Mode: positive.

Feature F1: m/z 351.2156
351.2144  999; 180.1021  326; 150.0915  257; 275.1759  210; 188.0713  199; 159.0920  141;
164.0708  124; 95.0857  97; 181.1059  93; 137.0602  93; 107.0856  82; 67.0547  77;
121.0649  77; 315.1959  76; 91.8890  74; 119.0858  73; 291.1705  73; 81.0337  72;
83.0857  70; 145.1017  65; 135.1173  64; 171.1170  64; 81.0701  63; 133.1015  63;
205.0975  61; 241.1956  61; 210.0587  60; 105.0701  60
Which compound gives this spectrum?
Mass differences fit 2 H2O to 315.1959. Fragments with one fitting formula: 171.1170 C13H15+, 159.0920 C10H11N2+, 150.0915 C9H12NO+, 145.1017 C11H13+, 137.0602 C8H9O2+, 135.1173 C10H15+, 133.1015 C10H13+, 121.0649 C8H9O+, 119.0858 C9H11+, 107.0856 C8H11+, 105.0701 C8H9+, 95.0857 C7H11+, 83.0857 C6H11+, 81.0701 C6H9+, 81.0337 C5H5O+, 67.0547 C5H7+. Possible markers: 159.0920 (tryptophan immonium). Eluted at 3.6 min.

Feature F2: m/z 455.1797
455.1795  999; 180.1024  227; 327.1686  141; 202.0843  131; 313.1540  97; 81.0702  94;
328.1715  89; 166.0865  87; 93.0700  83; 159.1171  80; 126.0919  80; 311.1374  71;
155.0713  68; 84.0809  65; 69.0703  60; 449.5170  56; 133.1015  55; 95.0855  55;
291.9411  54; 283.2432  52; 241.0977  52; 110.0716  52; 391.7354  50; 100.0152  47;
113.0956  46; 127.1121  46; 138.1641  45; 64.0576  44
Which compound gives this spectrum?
Ion C22H28N2NaO7+, likely [M+Na]+ of C22H28N2O7; structure open. A better scan would help confirm this. (p = 0.75). Eluted at 3.6 min.
Peak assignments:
455.1795: C22H28N2NaO7+ (precursor)
327.1686: C17H24N2NaO3+
313.1540: C16H22N2NaO3+
311.1374: C16H20N2NaO3+
241.0977: C14H13N2O2+
202.0843: C10H13NNaO2+
180.1024: C10H14NO2+
166.0865: C9H12NO2+
159.1171: C12H15+
155.0713: C8H11O3+
133.1015: C10H13+
127.1121: C8H15O+
126.0919: C7H12NO+
113.0956: C7H13O+
100.0152: C5H3NNa+
95.0855: C7H11+
93.0700: C7H9+
84.0809: C5H10N+
81.0702: C6H9+
69.0703: C5H9+

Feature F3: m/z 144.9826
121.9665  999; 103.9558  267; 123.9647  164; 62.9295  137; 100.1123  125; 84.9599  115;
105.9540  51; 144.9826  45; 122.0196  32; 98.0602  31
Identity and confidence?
Likely inorganic or metal-containing ion. (p = 0.80). Eluted at 3.6 min.

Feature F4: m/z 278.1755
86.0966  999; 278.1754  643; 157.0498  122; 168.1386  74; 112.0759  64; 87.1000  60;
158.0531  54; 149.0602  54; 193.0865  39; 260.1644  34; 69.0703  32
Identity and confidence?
Likely O=C(CCCCc1ccc(O)c(O)c1)N1CCCCC1 (C16H23NO3, [M+H]+). Likely class: Piperidines. (p = 0.79). Eluted at 3.6 min.
Chance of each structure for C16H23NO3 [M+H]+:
O=C(CCCCc1ccc(O)c(O)c1)N1CCCCC1: 79%
not listed: 21%
Peak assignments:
278.1754: C16H24NO3+ (precursor)
168.1386: C10H18NO+ (*CCCCC(=O)N1CCCCC1)
149.0602: C9H9O2+
112.0759: C6H10NO+ (*C(=O)N1CCCCC1)
86.0966: C5H12N+ (*N1CCCCC1)

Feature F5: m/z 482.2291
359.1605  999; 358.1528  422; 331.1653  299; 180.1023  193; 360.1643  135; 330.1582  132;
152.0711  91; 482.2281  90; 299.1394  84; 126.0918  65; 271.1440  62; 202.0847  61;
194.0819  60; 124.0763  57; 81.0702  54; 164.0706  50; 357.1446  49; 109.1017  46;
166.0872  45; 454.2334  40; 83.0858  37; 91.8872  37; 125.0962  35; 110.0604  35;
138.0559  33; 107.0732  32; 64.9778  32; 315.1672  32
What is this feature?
Ion C26H32N3O6+, likely [M+H]+ of C26H31N3O6; structure open. Likely class: Tetrapyrroles and derivatives. (p = 0.76). Eluted at 3.6 min.
Peak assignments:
482.2281: C26H32N3O6+ (precursor)
454.2334: C25H32N3O5+ loss of CO
359.1605: C19H23N2O5+
358.1528: C19H22N2O5+•
357.1446: C19H21N2O5+
331.1653: C18H23N2O4+
330.1582: C18H22N2O4+•
299.1394: C17H19N2O3+
271.1440: C16H19N2O2+
194.0819: C10H12NO3+
180.1023: C10H14NO2+
166.0872: C9H12NO2+
164.0706: C9H10NO2+
152.0711: C8H10NO2+
126.0918: C7H12NO+
124.0763: C7H10NO+
109.1017: C8H13+
81.0702: C6H9+

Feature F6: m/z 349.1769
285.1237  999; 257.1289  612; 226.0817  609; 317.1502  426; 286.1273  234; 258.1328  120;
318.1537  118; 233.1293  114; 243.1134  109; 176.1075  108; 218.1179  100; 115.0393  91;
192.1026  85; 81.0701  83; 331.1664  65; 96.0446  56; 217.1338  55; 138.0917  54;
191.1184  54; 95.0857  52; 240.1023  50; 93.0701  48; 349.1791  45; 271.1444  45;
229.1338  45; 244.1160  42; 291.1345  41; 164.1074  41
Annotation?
Ion C18H25N2O5+, likely [M+H]+ of C18H24N2O5; structure open. (p = 0.77). Eluted at 3.6 min.
Peak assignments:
349.1791: C18H25N2O5+ (precursor)
331.1664: C18H23N2O4+ loss of H2O
317.1502: C17H21N2O4+ loss of CH4O
291.1345: C15H19N2O4+ loss of C3H6O
285.1237: C16H17N2O3+ loss of C2H8O2
271.1444: C16H19N2O2+ loss of C2H6O3
257.1289: C15H17N2O2+ loss of C3H8O3
243.1134: C14H15N2O2+
240.1023: C15H14NO2+
233.1293: C13H17N2O2+
229.1338: C14H17N2O+
218.1179: C13H16NO2+
217.1338: C13H17N2O+
192.1026: C11H14NO2+
191.1184: C11H15N2O+
176.1075: C11H14NO+
164.1074: C10H14NO+
138.0917: C8H12NO+
115.0393: C5H7O3+
96.0446: C5H6NO+
95.0857: C7H11+
93.0701: C7H9+
81.0701: C6H9+

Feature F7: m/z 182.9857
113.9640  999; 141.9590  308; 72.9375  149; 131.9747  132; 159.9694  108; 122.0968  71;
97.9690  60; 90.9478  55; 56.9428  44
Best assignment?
Likely inorganic or metal-containing ion. (p = 0.80). Eluted at 3.6 min.

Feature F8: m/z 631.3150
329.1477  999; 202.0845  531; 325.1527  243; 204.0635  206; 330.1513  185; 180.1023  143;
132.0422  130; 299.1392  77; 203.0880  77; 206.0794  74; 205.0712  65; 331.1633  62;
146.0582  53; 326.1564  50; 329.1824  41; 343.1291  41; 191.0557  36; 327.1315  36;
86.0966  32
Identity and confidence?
No annotation. Eluted at 3.7 min.

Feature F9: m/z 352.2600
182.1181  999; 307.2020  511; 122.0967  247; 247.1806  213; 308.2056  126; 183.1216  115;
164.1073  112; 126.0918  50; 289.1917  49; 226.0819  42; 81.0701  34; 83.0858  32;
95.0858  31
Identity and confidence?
Ion formula probably C19H34N3O3+. (p = 0.82). Eluted at 3.7 min.
Peak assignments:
307.2020: C17H27N2O3+ loss of C2H7N
289.1917: C17H25N2O2+ loss of C2H9NO
247.1806: C15H23N2O+
182.1181: C10H16NO2+
164.1073: C10H14NO+
126.0918: C7H12NO+
122.0967: C8H12N+

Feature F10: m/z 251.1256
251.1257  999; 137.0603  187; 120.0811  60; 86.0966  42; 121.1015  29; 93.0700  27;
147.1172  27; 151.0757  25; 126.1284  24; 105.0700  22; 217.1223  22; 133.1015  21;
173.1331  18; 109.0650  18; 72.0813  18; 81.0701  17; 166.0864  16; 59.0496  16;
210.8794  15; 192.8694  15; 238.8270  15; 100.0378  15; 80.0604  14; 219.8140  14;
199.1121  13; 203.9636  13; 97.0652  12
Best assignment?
Fragments with one fitting formula: 121.1015 C9H13+, 120.0811 C8H10N+, 109.0650 C7H9O+, 97.0652 C6H9O+, 93.0700 C7H9+, 86.0966 C5H12N+, 81.0701 C6H9+, 72.0813 C4H10N+, 59.0496 C3H7O+. Possible markers: 120.0811 (phenylalanine immonium), 86.0966 (leucine or isoleucine immonium). Eluted at 3.7 min.

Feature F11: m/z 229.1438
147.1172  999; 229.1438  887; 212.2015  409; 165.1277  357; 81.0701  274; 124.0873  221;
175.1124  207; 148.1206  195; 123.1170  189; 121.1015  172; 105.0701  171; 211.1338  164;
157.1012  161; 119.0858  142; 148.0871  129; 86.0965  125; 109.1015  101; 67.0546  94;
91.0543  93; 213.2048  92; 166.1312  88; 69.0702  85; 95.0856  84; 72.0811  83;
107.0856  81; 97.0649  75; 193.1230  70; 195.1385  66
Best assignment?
Mass differences fit H2O to 211.1338, 3 H2O to 175.1124, CH2O2 + H2O to 165.1277. Fragments with one fitting formula: 165.1277 C11H17O+, 148.0871 C8H10N3+, 124.0873 C6H10N3+, 123.1170 C9H15+, 121.1015 C9H13+, 109.1015 C8H13+, 107.0856 C8H11+, 97.0649 C6H9O+, 95.0856 C7H11+, 86.0965 C5H12N+, 81.0701 C6H9+, 72.0811 C4H10N+, 69.0702 C5H9+, 67.0546 C5H7+. Eluted at 3.7 min.

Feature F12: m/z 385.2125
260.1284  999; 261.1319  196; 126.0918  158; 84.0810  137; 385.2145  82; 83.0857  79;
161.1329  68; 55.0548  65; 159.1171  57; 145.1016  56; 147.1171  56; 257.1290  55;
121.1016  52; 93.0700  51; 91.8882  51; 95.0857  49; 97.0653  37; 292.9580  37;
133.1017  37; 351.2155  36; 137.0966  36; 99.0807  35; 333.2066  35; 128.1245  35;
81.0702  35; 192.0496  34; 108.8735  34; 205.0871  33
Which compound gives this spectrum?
Formula candidates: C22H29N2O4+ 0.66. Top candidate: [M+H]+ of C22H28N2O4. If C22H29N2O4+: main product ions: 260.1284 C15H18NO3+, 257.1290 C15H17N2O2+, 161.1329 C12H17+, 159.1171 C12H15+, 147.1171 C11H15+, 145.1016 C11H13+, 126.0918 C7H12NO+, 121.1016 C9H13+, 95.0857 C7H11+, 93.0700 C7H9+, 84.0810 C5H10N+, 83.0857 C6H11+, 55.0548 C4H7+. Eluted at 3.7 min.

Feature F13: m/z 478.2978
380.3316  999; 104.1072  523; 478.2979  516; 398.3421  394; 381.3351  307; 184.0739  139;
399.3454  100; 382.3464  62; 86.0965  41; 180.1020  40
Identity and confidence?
Ion formula probably C27H44NO4S+. Likely class: Steroids and steroid derivatives. (p = 0.63). Eluted at 3.7 min.
Peak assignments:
478.2979: C27H44NO4S+ (precursor)
398.3421: C27H44NO+ loss of SO3
382.3464: C27H44N+ loss of O4S
380.3316: C27H42N+ loss of H2O4S
184.0739: C9H12O4+•
180.1020: C10H14NO2+
104.1072: C5H14NO+
86.0965: C5H12N+

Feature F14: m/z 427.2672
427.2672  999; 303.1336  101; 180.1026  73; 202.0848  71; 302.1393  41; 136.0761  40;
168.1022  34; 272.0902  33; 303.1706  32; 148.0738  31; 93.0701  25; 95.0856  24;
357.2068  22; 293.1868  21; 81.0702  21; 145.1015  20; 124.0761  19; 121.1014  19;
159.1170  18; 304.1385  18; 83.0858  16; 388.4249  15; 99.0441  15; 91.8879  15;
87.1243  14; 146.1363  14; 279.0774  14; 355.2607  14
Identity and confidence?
Ion formula probably C21H40NaO7+. This ion alone may not settle the call. Eluted at 3.7 min.

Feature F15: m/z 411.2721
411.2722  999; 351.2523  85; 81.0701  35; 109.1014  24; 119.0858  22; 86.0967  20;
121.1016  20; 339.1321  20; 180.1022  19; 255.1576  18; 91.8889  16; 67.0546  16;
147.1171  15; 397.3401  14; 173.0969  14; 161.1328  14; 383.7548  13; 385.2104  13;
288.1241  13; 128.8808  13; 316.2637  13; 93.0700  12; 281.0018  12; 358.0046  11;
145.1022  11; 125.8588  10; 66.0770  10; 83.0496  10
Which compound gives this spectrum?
Mass differences fit C2H4O2 to 351.2523. Fragments with one fitting formula: 161.1328 C12H17+, 147.1171 C11H15+, 121.1016 C9H13+, 119.0858 C9H11+, 109.1014 C8H13+, 93.0700 C7H9+, 86.0967 C5H12N+, 83.0496 C5H7O+, 81.0701 C6H9+, 67.0546 C5H7+. Possible markers: 86.0967 (leucine or isoleucine immonium). Eluted at 3.7 min.

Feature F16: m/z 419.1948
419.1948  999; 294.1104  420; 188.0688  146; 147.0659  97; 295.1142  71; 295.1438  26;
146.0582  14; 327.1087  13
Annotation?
Ion formula probably C23H28N2NaO4+. (p = 0.60). Eluted at 3.7 min.
Peak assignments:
419.1948: C23H28N2NaO4+ (precursor)
295.1438: C18H19N2O2+
294.1104: C16H17NNaO3+
188.0688: C9H11NNaO2+
147.0659: C6H11O4+

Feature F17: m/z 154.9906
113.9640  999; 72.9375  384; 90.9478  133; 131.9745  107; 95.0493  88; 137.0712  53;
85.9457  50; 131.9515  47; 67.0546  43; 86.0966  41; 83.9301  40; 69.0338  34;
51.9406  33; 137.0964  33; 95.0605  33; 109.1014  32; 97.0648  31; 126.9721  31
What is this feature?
Likely inorganic or metal-containing ion. (p = 0.80). Eluted at 3.7 min.

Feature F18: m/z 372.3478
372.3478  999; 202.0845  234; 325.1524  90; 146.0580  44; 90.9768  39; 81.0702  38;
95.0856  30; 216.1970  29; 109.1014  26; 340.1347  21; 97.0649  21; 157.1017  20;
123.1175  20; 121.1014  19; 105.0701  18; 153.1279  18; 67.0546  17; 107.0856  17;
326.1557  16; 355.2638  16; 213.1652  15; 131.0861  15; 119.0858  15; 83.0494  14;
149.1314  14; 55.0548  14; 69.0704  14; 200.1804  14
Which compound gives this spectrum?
Fragments with one fitting formula: 157.1017 C12H13+, 153.1279 C10H17O+, 131.0861 C10H11+, 123.1175 C9H15+, 121.1014 C9H13+, 119.0858 C9H11+, 109.1014 C8H13+, 107.0856 C8H11+, 105.0701 C8H9+, 97.0649 C6H9O+, 95.0856 C7H11+, 83.0494 C5H7O+, 81.0702 C6H9+, 69.0704 C5H9+, 67.0546 C5H7+, 55.0548 C4H7+. Eluted at 3.7 min.

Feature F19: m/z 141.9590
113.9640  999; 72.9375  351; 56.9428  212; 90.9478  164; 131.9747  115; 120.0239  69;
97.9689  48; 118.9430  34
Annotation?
Likely inorganic or metal-containing ion. (p = 0.80). Eluted at 3.7 min.

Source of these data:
Organism or sample type: Homo sapiens
Mass spectrometer: Q Exactive
Study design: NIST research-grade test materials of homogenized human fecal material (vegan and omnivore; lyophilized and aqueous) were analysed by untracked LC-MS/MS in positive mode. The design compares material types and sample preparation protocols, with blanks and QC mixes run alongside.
Material: feces
Material form: aqueous
Extract: methanol-water (1:1)
Method: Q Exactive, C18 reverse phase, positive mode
Treatment: omnivore diet
Project: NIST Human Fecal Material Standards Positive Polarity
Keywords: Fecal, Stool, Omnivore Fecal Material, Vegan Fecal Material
